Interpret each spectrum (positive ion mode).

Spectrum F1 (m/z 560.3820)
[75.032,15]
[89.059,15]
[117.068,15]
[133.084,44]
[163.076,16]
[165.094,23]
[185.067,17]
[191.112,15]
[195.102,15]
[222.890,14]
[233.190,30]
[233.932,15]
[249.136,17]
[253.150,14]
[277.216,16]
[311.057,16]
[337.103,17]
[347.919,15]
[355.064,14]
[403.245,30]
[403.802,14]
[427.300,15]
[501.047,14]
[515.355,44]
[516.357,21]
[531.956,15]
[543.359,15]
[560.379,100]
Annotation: Best ion formula, uncertain: C29H54NO9+. This spectrum alone may not be enough to confirm it. Much of the strong signal is not assigned to this ion. Observed at 6.0 min.

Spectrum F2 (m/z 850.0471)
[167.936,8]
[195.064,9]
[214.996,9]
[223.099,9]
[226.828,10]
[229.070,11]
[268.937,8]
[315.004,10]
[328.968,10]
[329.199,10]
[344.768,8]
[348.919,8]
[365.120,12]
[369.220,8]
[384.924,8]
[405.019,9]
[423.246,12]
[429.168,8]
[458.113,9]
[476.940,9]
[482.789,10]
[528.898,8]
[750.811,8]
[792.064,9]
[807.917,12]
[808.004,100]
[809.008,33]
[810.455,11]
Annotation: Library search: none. Formula: undetermined. Precursor loses C3H6 to 808.004. Observed at 4.6 min.

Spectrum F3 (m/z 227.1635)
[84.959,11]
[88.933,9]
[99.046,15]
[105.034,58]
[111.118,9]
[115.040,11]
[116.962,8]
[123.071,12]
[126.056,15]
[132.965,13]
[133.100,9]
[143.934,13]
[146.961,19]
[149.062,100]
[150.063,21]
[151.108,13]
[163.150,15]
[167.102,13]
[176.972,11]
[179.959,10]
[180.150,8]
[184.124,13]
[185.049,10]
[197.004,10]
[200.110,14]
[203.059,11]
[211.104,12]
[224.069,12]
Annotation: Best ion formula, uncertain: C13H23O3+. A better scan would help confirm this. Much of the strong signal is not assigned to this ion. Observed at 2.9 min.

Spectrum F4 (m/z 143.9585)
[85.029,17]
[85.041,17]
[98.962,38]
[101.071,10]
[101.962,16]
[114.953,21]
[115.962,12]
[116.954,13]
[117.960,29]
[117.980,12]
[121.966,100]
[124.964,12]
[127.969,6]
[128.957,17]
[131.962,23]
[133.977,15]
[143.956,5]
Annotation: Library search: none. Formula: undetermined. Observed at 7.4 min.

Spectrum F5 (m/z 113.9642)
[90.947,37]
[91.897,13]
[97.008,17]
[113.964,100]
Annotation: Likely inorganic or metal-containing ion. A better scan would help confirm this. Estimated probability 0.65. Observed at 5.4 min.

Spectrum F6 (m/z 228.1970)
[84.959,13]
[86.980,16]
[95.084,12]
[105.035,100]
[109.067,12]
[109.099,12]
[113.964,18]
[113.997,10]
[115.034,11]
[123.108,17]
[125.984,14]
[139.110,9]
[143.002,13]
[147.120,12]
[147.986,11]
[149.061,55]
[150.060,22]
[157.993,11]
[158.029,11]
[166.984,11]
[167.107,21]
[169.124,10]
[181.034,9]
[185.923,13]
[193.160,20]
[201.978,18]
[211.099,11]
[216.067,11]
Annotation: Best ion formula, uncertain: C13H26NO2+. Much of the strong signal is not assigned to this ion. Observed at 3.8 min.

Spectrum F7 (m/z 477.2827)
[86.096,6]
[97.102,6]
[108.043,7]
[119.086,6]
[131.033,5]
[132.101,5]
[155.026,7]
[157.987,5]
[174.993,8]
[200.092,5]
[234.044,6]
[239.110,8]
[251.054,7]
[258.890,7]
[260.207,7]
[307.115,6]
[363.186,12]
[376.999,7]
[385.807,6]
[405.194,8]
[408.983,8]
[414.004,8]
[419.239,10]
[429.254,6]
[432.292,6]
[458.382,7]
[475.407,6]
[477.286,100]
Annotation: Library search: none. Formula: undetermined. Low-mass fragments fit 119.086 C9H11+, 97.102 C7H13+, 86.096 C5H12N+. Commonly read as 86.096 (leucine or isoleucine immonium), though other structures fit. Observed at 9.7 min.

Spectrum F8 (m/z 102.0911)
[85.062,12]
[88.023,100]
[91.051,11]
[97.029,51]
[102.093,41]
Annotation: Best ion formula, uncertain: C5H12NO+. Possibly formed in the source. Much of the strong signal is not assigned to this ion. Observed at 2.6 min.

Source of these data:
MS platform: maXis
This injection: run type: blank
Data set: CMI - UVA Fecal Metabolomics 10.11.2018
Keywords: CMI, GNPS, Fecal, Metabolomics
